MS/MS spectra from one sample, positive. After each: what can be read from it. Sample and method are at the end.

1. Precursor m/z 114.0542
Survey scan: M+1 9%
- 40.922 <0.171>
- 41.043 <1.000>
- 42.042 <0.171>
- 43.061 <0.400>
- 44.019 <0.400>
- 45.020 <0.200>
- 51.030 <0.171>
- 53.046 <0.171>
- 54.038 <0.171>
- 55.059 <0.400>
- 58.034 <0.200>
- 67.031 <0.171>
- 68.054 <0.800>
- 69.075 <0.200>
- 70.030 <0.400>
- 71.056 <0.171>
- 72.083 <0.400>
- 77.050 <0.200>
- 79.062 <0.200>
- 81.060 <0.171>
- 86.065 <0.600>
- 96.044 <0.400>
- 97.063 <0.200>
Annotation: Best ion formula, uncertain: C5H8NO2+. Some main peaks are unassigned, so the spectrum may be mixed. RT = 348 s

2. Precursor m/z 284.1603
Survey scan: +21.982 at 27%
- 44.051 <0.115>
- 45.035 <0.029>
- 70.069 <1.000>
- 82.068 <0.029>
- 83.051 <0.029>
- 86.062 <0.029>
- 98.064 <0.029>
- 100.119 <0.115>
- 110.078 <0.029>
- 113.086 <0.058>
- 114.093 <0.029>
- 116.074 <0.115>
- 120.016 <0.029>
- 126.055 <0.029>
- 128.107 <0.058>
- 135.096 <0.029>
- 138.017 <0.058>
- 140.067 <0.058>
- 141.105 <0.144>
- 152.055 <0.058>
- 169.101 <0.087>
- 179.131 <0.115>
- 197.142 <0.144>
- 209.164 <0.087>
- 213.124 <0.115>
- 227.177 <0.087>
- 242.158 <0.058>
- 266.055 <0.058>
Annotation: Best ion formula, uncertain: C13H22N3O4+. Some main peaks are unassigned, so the spectrum may be mixed. RT = 348 s

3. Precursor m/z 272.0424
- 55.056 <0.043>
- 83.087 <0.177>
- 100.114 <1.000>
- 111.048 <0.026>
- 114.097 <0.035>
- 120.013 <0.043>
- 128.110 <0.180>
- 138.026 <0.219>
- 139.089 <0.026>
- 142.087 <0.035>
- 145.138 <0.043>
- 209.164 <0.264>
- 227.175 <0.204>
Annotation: No annotation. The spectrum may be mixed. RT = 349 s

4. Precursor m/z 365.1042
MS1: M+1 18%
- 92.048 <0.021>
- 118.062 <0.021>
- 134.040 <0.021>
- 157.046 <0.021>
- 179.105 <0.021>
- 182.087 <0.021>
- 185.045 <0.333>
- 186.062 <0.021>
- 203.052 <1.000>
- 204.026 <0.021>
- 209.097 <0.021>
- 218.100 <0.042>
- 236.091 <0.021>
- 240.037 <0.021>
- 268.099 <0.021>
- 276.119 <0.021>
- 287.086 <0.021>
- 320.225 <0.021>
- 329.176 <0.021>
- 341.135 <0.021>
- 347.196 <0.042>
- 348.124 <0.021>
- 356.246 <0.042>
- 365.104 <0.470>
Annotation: Mass differences fit C6H10O5 to 203.052, C6H12O6 to 185.045. RT = 349 s

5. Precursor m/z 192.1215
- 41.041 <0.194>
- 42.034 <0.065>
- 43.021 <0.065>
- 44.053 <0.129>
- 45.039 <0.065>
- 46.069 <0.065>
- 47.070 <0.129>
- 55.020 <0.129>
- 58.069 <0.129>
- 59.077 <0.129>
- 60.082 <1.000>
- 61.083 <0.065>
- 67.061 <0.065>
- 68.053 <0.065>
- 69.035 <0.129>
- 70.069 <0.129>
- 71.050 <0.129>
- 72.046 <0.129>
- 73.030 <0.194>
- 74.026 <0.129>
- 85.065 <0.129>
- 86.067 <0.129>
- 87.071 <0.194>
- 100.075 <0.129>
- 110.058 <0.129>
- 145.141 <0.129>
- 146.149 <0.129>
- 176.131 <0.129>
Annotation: Fragments with one fitting formula: 42.034 C2H4N+. Ranked ion formulas (unconfirmed): C8H18NO4+ 0.21. RT = 351 s

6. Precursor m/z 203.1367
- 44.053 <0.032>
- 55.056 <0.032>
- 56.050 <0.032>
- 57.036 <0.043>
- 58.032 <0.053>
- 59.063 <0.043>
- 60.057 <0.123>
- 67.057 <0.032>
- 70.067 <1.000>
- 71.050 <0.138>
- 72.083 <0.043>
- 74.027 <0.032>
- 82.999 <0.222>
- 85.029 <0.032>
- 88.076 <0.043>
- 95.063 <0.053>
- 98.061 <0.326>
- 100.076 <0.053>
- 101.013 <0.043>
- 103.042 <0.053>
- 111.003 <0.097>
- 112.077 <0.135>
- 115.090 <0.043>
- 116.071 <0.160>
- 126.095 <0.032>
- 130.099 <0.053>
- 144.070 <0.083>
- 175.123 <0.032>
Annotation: Ranked ion formulas (unconfirmed): C9H19N2O3+ 0.11. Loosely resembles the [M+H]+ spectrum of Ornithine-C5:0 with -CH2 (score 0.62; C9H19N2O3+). RT = 352 s

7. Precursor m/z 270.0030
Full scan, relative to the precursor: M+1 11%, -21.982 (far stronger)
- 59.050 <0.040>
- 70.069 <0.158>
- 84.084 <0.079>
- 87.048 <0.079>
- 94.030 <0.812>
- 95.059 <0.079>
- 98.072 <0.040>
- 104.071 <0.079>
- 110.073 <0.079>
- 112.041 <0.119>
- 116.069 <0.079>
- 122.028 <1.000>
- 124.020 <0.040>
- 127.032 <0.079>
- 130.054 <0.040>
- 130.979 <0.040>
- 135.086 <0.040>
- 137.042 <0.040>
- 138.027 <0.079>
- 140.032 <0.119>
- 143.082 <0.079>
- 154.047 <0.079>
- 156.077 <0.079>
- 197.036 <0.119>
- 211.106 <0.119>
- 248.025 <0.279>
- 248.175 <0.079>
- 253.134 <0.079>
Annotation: Ion formula C8H9NNaO6S+; adduct and structure open. Another ion of the same compound would help confirm this. RT = 352 s

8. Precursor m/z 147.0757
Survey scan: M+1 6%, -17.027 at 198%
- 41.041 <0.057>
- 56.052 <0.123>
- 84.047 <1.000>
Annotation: Best ion formula, uncertain: C5H11N2O3+. This spectrum alone may not be enough to confirm it. Some main peaks are unassigned, so the spectrum may be mixed. RT = 353 s

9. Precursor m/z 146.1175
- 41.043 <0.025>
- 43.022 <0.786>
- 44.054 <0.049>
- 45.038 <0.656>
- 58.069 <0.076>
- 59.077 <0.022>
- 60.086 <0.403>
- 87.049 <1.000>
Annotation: Best ion formula, uncertain: C7H16NO2+. This spectrum alone may not be enough to confirm it. Some main peaks are unassigned, so the spectrum may be mixed. RT = 354 s

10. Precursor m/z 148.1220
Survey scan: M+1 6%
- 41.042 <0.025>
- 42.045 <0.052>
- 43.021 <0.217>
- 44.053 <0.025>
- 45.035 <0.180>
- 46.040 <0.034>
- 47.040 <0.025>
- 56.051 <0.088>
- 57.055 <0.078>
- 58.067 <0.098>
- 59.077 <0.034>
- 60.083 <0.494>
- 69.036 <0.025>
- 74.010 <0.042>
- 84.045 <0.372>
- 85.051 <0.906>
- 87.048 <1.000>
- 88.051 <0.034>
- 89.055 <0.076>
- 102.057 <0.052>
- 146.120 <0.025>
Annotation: Not annotated. RT = 354 s

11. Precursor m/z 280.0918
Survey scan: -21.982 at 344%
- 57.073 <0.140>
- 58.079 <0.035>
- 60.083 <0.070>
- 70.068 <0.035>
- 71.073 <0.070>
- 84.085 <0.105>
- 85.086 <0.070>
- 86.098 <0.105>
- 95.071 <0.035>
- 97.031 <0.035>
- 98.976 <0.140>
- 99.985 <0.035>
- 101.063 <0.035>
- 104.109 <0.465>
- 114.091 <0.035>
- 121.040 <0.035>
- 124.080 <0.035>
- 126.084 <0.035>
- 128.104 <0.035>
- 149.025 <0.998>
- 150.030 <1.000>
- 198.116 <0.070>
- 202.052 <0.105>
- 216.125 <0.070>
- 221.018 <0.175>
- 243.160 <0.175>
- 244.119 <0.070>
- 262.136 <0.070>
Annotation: Ion formula C8H20NNaO6P+; adduct and structure open. A better scan would help confirm this. RT = 354 s

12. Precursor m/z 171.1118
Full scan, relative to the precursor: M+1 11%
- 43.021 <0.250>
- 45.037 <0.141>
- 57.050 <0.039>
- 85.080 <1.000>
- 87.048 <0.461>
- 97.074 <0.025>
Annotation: Ion formula C8H15N2O2+; adduct and structure open. A better scan would help confirm this. Some main peaks are unassigned, so the spectrum may be mixed. RT = 356 s

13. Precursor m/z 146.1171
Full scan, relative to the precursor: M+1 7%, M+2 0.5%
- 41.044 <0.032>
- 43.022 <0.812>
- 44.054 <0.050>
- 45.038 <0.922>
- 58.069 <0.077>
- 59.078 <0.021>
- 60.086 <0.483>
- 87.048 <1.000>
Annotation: Best ion formula, uncertain: C7H16NO2+. This spectrum alone may not be enough to confirm it. Some main peaks are unassigned, so the spectrum may be mixed. RT = 358 s

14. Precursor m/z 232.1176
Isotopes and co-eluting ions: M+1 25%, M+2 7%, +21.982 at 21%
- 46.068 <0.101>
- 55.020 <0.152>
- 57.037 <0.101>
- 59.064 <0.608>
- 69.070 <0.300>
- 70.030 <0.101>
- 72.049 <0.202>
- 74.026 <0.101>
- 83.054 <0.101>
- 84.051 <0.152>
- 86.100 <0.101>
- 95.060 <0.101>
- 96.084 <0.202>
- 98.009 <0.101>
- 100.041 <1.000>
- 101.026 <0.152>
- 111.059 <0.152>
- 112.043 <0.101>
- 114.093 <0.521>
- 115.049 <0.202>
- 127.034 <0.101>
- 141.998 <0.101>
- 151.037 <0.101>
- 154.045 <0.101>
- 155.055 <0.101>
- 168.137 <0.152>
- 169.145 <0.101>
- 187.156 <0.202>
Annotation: Best ion formula, uncertain: C10H18NO5+. Some main peaks are unassigned, so the spectrum may be mixed. RT = 359 s

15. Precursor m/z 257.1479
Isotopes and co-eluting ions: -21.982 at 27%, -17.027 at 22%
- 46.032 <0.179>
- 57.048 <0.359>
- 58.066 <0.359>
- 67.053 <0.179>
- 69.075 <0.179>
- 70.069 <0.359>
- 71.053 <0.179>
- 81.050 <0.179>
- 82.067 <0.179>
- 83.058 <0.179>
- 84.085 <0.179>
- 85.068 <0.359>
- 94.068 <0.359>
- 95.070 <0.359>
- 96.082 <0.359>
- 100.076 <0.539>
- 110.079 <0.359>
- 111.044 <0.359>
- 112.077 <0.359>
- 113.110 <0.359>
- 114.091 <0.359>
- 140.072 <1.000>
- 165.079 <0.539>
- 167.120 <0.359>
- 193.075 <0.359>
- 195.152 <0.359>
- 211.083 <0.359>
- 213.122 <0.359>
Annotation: Fragments with one fitting formula: 58.066 C3H8N+. RT = 359 s

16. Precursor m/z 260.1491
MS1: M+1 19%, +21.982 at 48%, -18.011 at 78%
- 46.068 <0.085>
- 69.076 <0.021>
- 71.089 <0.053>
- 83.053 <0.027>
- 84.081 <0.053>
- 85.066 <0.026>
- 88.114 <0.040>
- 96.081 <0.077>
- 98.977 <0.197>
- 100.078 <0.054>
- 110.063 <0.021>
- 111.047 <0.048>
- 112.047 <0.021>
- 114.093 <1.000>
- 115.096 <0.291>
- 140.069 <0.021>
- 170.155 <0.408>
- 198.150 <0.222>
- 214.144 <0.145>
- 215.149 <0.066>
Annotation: Best ion formula, uncertain: C12H22NO5+. Estimated probability 0.51. RT = 359 s.
Assigned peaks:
  m/z 214.144 C11H20NO3+
  m/z 198.150 C11H20NO2+
  m/z 170.155 C10H20NO+
  m/z 114.093 C6H12NO+
  m/z 100.078 C5H10NO+
  m/z 96.081 C6H10N+
  m/z 84.081 C5H10N+

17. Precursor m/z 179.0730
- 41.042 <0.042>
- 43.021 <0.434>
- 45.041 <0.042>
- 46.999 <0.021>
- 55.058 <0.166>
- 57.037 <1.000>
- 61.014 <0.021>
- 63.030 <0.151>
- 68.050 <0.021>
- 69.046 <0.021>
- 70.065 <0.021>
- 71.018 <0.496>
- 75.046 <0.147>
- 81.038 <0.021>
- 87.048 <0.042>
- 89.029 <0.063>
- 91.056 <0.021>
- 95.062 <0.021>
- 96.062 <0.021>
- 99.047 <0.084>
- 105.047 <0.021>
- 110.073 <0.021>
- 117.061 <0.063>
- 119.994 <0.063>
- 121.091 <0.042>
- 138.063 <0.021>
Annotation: Ion formula C7H15O3S+; adduct and structure open. Some main peaks are unassigned, so the spectrum may be mixed. RT = 361 s

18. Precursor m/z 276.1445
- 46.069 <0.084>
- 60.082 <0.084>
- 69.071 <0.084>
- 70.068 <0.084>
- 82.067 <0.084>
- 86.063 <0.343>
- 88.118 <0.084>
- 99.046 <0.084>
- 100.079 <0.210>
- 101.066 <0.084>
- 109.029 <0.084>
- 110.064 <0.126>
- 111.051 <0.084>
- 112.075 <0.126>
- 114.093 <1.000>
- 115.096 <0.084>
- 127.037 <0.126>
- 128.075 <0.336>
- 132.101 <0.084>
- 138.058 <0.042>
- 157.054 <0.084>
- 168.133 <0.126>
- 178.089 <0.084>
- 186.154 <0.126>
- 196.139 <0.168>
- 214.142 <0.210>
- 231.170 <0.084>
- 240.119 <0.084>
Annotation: Mass differences fit C6H10O5 to 114.093. Fragments with one fitting formula: 82.067 C5H8N+, 69.071 C5H9+, 60.082 C3H10N+. RT = 362 s

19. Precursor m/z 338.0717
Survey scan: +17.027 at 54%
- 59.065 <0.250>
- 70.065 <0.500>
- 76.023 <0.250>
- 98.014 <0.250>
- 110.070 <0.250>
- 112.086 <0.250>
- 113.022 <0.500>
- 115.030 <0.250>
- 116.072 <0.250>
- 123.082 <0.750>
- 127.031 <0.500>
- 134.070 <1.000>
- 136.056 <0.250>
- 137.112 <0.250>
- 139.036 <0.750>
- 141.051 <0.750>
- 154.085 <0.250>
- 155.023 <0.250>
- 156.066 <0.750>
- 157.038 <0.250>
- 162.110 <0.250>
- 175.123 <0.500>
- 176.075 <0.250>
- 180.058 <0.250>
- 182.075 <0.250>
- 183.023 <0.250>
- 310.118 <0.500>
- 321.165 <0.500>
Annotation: Fragments with one fitting formula: 116.072 C5H10NO2+, 70.065 C4H8N+. Commonly read as 70.065 (proline immonium), though other structures fit. RT = 362 s

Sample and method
Organism or sample type: Haliotis discus hannai
Mass spectrometer: ABI Sciex 5600 TripleTOF
Acclimation: 30 °C for 62 days
Treatment: 31 °C acute heat for 3 hours
Material: hepatopancreas
Method: positive ion mode, HILIC
Sample metadata: heat exposure: group H exposure to 31°C for 3hours; chromatography: HILIC; Acquity UPLC BEH Amide (100 x 2.1mm, 1.7µm)
Study: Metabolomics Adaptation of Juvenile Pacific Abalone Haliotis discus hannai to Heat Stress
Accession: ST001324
